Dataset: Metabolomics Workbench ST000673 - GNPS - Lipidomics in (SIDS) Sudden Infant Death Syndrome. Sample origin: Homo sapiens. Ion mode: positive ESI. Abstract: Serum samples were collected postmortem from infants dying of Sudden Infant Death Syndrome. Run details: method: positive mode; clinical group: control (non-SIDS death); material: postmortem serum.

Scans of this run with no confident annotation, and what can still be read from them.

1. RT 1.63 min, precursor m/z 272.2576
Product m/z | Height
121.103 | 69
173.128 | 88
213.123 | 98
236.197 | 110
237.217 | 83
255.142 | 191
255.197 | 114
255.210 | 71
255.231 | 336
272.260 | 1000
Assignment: Ion formula C16H34NO2+; adduct and structure open.

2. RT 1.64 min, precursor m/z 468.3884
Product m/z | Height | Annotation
89.061 | 92 | 
133.086 | 149 | 
177.112 | 85 | 
195.122 | 26 | 
239.148 | 22 | 
283.175 | 705 | C12H27O7+ loss of C12H27N
415.320 | 9 | 
433.352 | 9 | 
451.362 | 250 | C24H51O7+ loss of NH3
468.388 | 1000 | C24H54NO7+ (precursor)
Assignment: Tentatively Hexaethylene glycol monododecyl ether, CCCCCCCCCCCCOCCOCCOCCOCCOCCOCCO or a related isomer (C24H50O7, [M+NH4]+). (p = 0.51).
Possible structures for C24H50O7 [M+NH4]+ (probability): Hexaethylene glycol monododecyl ether, CCCCCCCCCCCCOCCOCCOCCOCCOCCOCCO 0.27; CCCCCCCCCCC(C)OCCOCCOCCOCCOCCOCCO (in silico) 0.04; CCCCCCCC(CCCC)OCCOCCOCCOCCOCCOCCO 0.03; something else 0.66

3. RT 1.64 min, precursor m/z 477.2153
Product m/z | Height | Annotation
117.010 | 60 | 
147.019 | 45 | 
159.019 | 24 | 
165.031 | 156 | C5H10O4P+
183.041 | 266 | 
229.002 | 595 | C5H11O6P2+
379.105 | 153 | C15H25O7P2+ loss of C7H14
417.158 | 41 | C19H31O6P2+ loss of C3H8O
435.169 | 1000 | C19H33O7P2+ loss of C3H6
477.215 | 591 | C22H39O7P2+ (precursor)
Assignment: Ion formula probably C22H39O7P2+. (p = 0.74)

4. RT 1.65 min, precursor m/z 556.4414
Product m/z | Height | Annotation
89.060 | 42 | C4H9O2+
133.085 | 89 | C6H13O3+
177.112 | 53 | C8H17O4+
327.202 | 18 | C14H31O8+
371.225 | 361 | C16H35O9+ loss of C12H27N
498.344 | 56 | 
503.410 | 48 | 
521.417 | 132 | 
539.418 | 137 | C28H59O9+ loss of NH3
556.439 | 1000 | C28H62NO9+ (precursor)
Assignment: Tentatively Octaethylene glycol monododecyl ether, CCCCCCCCCCCCOCCOCCOCCOCCOCCOCCOCCOCCO or a related isomer (C28H58O9, [M+NH4]+). (p = 0.60).
Possible structures for C28H58O9 [M+NH4]+ (probability): Octaethylene glycol monododecyl ether, CCCCCCCCCCCCOCCOCCOCCOCCOCCOCCOCCOCCO 0.60; CCCCCCCCCCC(C)OCCOCCOCCOCCOCCOCCOCCOCCO (in silico) 0.03; something else 0.37

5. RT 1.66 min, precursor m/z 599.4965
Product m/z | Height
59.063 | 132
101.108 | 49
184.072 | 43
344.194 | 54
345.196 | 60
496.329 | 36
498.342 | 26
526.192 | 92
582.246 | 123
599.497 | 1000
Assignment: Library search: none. No confident formula. By mass alone: 101.108 C5H13N2+.

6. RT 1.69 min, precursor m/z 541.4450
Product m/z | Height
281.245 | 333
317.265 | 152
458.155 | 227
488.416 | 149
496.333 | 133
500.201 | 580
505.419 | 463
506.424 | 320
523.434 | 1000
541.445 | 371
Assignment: Ion formula probably C32H61O6+. This ion alone may not settle the call.

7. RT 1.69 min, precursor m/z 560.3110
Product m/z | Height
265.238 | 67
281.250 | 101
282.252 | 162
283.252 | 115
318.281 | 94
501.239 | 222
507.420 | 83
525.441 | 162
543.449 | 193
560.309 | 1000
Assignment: Ion formula probably C26H52KNO7P+. This scan alone may not settle the call.

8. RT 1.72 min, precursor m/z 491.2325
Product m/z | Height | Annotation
165.030 | 98 | 
183.040 | 205 | 
211.130 | 114 | 
229.002 | 431 | C5H11O6P2+
239.165 | 45 | C14H23O3+
275.198 | 30 | 
379.104 | 124 | 
417.159 | 39 | 
435.170 | 1000 | C19H33O7P2+ loss of C4H8
491.234 | 372 | C23H41O7P2+ (precursor)
Assignment: Ion formula probably C23H41O7P2+. (p = 0.59)

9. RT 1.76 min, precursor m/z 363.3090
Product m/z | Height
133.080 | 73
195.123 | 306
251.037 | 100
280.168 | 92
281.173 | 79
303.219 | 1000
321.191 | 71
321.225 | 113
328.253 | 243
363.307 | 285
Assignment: Ion formula C20H43O5+; adduct and structure open. This scan alone may not settle the call.

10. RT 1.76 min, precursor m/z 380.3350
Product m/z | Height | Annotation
89.061 | 160 | 
133.085 | 180 | 
151.096 | 41 | C6H15O4+
177.112 | 70 | 
195.122 | 1000 | C8H19O5+ loss of C12H27N
251.047 | 17 | 
319.196 | 44 | 
320.197 | 184 | 
363.310 | 694 | C20H43O5+ loss of NH3
380.336 | 449 | C20H46NO5+ (precursor)
Assignment: [M+NH4]+ of C20H42O5; probably 3,6,9,12-Tetraoxatetracosan-1-ol, CCCCCCCCCCCCOCCOCCOCCOCCO or a near isomer. Class: Organooxygen compounds. (p = 0.79).
Possible structures for C20H42O5 [M+NH4]+ (probability): 3,6,9,12-Tetraoxatetracosan-1-ol, CCCCCCCCCCCCOCCOCCOCCOCCO 0.79; 2-[2-[2-[2-(3-methylundecoxy)ethoxy]ethoxy]ethoxy]ethanol, CCCCCCCCC(C)CCOCCOCCOCCOCCO 0.04; something else 0.17

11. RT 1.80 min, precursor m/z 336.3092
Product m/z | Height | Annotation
85.105 | 17 | 
89.061 | 248 | 
107.072 | 29 | 
133.087 | 106 | 
151.096 | 1000 | C6H15O4+ loss of C12H27N
169.160 | 44 | C11H21O+ loss of C7H21NO3
319.188 | 15 | 
319.226 | 30 | 
319.286 | 391 | C18H39O4+ loss of NH3
336.311 | 384 | C18H42NO4+ (precursor)
Assignment: [M+NH4]+ of C18H38O4; probably Triethylene Glycol Monododecyl Ether, CCCCCCCCCCCCOCCOCCOCCO or a near isomer. Class: Organooxygen compounds. (p = 0.71).
Possible structures for C18H38O4 [M+NH4]+ (probability): Triethylene Glycol Monododecyl Ether, CCCCCCCCCCCCOCCOCCOCCO 0.71; 2-[2-[2-(10-methylundecoxy)ethoxy]ethoxy]ethanol, CC(C)CCCCCCCCCOCCOCCOCCO 0.06; 2-[2-[2-(3-methylundecoxy)ethoxy]ethoxy]ethanol, CCCCCCCCC(C)CCOCCOCCOCCO 0.05; 2-[2-[2-(9-methylundecoxy)ethoxy]ethoxy]ethanol, CCC(C)CCCCCCCCOCCOCCOCCO 0.04; 2-[2-[2-(5-methylundecoxy)ethoxy]ethoxy]ethanol, CCCCCCC(C)CCCCOCCOCCOCCO 0.03; something else 0.11

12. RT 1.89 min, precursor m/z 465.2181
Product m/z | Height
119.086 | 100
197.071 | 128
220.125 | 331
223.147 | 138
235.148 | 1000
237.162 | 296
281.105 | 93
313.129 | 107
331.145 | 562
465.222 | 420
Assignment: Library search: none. Tentative formulas, best first: C27H33N2O3S+ (score 0.10, explains 82%). By mass alone: 119.086 C9H11+.

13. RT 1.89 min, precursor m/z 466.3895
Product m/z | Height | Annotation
236.151 | 44 | 
279.233 | 152 | C18H31O2+ loss of C10H21NO2
305.250 | 36 | 
385.343 | 56 | 
389.343 | 77 | C26H45O2+ loss of C2H7NO2
403.356 | 1000 | C27H47O2+ loss of CH5NO2
413.340 | 474 | C28H45O2+ loss of 2 H2O + NH3
431.353 | 574 | C28H47O3+ loss of H2O + NH3
449.362 | 422 | C28H49O4+ loss of NH3
466.387 | 320 | C28H52NO4+ (precursor)
Assignment: Ion formula probably C28H52NO4+. (p = 0.75).
Possible structures for C28H48O4 [M+NH4]+ (probability): CC(C)CCCC(C)C1CCC2C(CC(=O)O)C(C3(C)CCC(O)CC3=O)CCC2(C)C1 0.11; octacos-18-ene-2,3,10,16-tetrone, CCCCCCCCCC=CCC(=O)CCCCCC(=O)CCCCCCC(=O)C(C)=O 0.07; something else 0.82

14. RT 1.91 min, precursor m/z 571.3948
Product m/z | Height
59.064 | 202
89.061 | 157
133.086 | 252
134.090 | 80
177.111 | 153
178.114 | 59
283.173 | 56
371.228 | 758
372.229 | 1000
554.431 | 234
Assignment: Ion formula probably C30H55N2O8+. This ion alone may not settle the call.

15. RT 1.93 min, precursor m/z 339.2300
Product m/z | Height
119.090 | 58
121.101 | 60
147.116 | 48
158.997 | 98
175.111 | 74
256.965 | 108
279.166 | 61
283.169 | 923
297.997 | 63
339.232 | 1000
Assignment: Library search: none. Tentative formulas, best first: C23H31O2+ (score 0.30, explains 37%). Neutral losses: C4H8 to 283.169. By mass alone: 147.116 C11H15+, 121.101 C9H13+.

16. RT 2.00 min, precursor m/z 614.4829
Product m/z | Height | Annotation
89.061 | 24 | 
133.086 | 51 | C6H13O3+
177.112 | 31 | C8H17O4+
415.253 | 207 | C18H39O10+ loss of C13H29N
451.217 | 22 | 
473.259 | 40 | 
532.337 | 81 | 
555.164 | 29 | 
597.455 | 62 | C31H65O10+ loss of NH3
614.481 | 1000 | C31H68NO10+ (precursor)
Assignment: Ion C31H68NO10+, likely [M+NH4]+ of C31H64O10; structure open. (p = 0.85).
Possible structures for C31H64O10 [M+NH4]+ (probability): CCCCCCCCCCCCCOCCOCCOCCOCCOCCOCCOCCOCCOCCO 0.17; CC(C)CCCCCCCCCCOCCOCCOCCOCCOCCOCCOCCOCCOCCO 0.07; CCCCCCCCCCCC(C)OCCOCCOCCOCCOCCOCCOCCOCCOCCO (in silico) 0.06; something else 0.70

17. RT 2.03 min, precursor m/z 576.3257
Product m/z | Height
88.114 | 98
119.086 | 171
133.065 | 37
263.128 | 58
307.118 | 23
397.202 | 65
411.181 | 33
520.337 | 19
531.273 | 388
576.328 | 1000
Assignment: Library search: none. Tentative formulas, best first: C26H52NNaO9P+ (score 0.23, explains 82%); C28H51NO9P+ (score 0.08, explains 82%). By mass alone: 119.086 C9H11+.

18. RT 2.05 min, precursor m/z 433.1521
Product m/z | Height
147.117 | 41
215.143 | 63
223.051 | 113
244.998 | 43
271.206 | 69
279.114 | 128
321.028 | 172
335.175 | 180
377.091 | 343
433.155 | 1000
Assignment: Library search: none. Tentative formulas, best first: C24H27NaO4P+ (score 0.08, explains 89%). Neutral losses: C4H8 to 377.091, H3PO4 to 335.175. By mass alone: 147.117 C11H15+.

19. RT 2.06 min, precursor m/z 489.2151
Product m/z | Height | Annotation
147.020 | 111 | C5H8O3P+
147.116 | 26 | 
175.013 | 30 | 
244.997 | 31 | 
279.113 | 26 | 
321.028 | 354 | C11H15O7P2+ loss of C12H24
335.171 | 25 | 
377.090 | 727 | C15H23O7P2+ loss of C8H16
433.151 | 1000 | C19H31O7P2+ loss of C4H8
489.215 | 553 | C23H39O7P2+ (precursor)
Assignment: Ion formula probably C23H39O7P2+. This ion alone may not settle the call. (p = 0.80)

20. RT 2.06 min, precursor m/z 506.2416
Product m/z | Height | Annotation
147.020 | 72 | C5H8O3P+
223.052 | 47 | C11H12O3P+
271.206 | 44 | C19H27O+
279.112 | 57 | C8H25O6P2+
321.028 | 359 | C11H15O7P2+ loss of C12H27N
335.177 | 113 | 
377.090 | 941 | C15H23O7P2+ loss of C8H19N
433.153 | 1000 | C19H31O7P2+ loss of C4H11N
489.215 | 833 | C23H39O7P2+ loss of NH3
506.241 | 248 | C23H42NO7P2+ (precursor)
Assignment: Ion C23H42NO7P2+, likely [M+NH4]+ of C23H38O7P2; structure open. (p = 0.81).
Possible structures for C23H38O7P2 [M+NH4]+ (probability): CC(C)(C)c1cc(C(C)(C)C)c(OP2OCC3(CO2)COP(=O)(O)OC3)c(C(C)(C)C)c1 (in silico) 0.18; something else 0.82

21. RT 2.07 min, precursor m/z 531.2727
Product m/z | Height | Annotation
119.086 | 497 | C9H11+
133.065 | 104 | C9H9O+
235.148 | 34 | C18H19+
243.102 | 18 | 
263.129 | 39 | C15H19O4+
307.117 | 45 | C16H19O6+
397.200 | 78 | C24H29O5+ loss of C9H10O
411.178 | 66 | C24H27O6+ loss of C9H12
514.344 | 28 | 
531.273 | 1000 | C33H39O6+ (precursor)
Assignment: Ion formula probably C33H39O6+. This ion alone may not settle the call. (p = 0.70)

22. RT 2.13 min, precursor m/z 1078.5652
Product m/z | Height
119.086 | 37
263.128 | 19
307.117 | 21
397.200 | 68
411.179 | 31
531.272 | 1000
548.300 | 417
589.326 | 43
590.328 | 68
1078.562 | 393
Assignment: Ion formula probably C66H80NO12+. This ion alone may not settle the call. Some main peaks are unassigned, so the spectrum may be mixed.

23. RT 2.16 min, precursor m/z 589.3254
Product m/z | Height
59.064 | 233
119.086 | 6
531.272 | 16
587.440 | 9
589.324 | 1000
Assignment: Ion formula probably C35H45N2O6+. This ion alone may not settle the call.

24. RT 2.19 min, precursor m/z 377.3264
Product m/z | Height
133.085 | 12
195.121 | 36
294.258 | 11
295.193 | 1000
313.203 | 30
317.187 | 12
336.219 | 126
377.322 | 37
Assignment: Ion formula probably C21H45O5+. This ion alone may not settle the call.

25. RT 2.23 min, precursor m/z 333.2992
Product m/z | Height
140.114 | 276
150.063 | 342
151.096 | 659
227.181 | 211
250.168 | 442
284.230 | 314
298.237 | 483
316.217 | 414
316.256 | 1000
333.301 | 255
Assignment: Ion formula probably C19H41O4+. This scan alone may not settle the call.

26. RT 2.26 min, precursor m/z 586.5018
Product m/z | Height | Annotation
253.217 | 197 | C16H29O2+
281.248 | 820 | C18H33O2+
289.238 | 188 | C16H33O4+
299.258 | 260 | C18H35O3+
317.269 | 604 | C18H37O4+
372.232 | 244 | 
373.233 | 319 | 
533.457 | 435 | C34H61O4+ loss of 2 H2O + NH3
551.465 | 1000 | C34H63O5+ loss of H2O + NH3
569.472 | 793 | 
Assignment: Ion C34H68NO6+, likely [M+NH4]+ of C34H64O6; structure open. This scan alone may not settle the call. (p = 0.84)

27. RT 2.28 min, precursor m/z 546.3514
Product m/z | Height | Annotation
146.982 | 70 | C2H5NaO4P+
341.305 | 106 | C21H41O3+
395.187 | 10 | 
417.157 | 9 | 
487.279 | 266 | C23H45NaO7P+ loss of C3H9N
528.410 | 9 | 
529.251 | 17 | 
529.282 | 10 | 
529.364 | 47 | 
546.352 | 1000 | C26H54NNaO7P+ (precursor)
Assignment: Likely the lipid LPC 18:0 (C26H54NO7P, [M+Na]+). (p = 0.73)

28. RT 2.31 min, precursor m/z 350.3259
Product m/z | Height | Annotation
57.074 | 16 | 
71.089 | 18 | 
89.061 | 235 | 
133.087 | 88 | 
151.096 | 1000 | C6H15O4+ loss of C13H29N
294.246 | 22 | 
315.179 | 17 | 
333.186 | 15 | 
333.298 | 591 | C19H41O4+ loss of NH3
350.324 | 568 | C19H44NO4+ (precursor)
Assignment: Tentatively 2-[2-(2-tridecoxyethoxy)ethoxy]ethanol, CCCCCCCCCCCCCOCCOCCOCCO or a related isomer (C19H40O4, [M+NH4]+). Class: Organooxygen compounds. (p = 0.51).
Possible structures for C19H40O4 [M+NH4]+ (probability): 2-[2-(2-tridecoxyethoxy)ethoxy]ethanol, CCCCCCCCCCCCCOCCOCCOCCO 0.51; something else 0.49

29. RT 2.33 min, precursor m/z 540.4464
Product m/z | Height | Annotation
89.061 | 50 | 
133.087 | 112 | 
177.112 | 54 | 
221.138 | 18 | 
283.175 | 18 | C12H27O7+
327.202 | 446 | C14H31O8+
487.416 | 18 | 
505.425 | 82 | 
523.423 | 146 | C28H59O8+ loss of NH3
540.445 | 1000 | C28H62NO8+ (precursor)
Assignment: Ion C28H62NO8+, likely [M+NH4]+ of C28H58O8; structure open. (p = 0.86).
Possible structures for C28H58O8 [M+NH4]+ (probability): CCCCCCCCCCCCCCOCCOCCOCCOCCOCCOCCOCCO 0.26; CCCCCCCCCCCCC(C)OCCOCCOCCOCCOCCOCCOCCO (in silico) 0.06; something else 0.68

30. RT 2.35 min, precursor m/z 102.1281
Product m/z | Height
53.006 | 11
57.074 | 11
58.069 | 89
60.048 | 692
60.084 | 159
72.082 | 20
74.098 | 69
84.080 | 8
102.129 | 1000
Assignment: Ion formula probably C6H16N+.
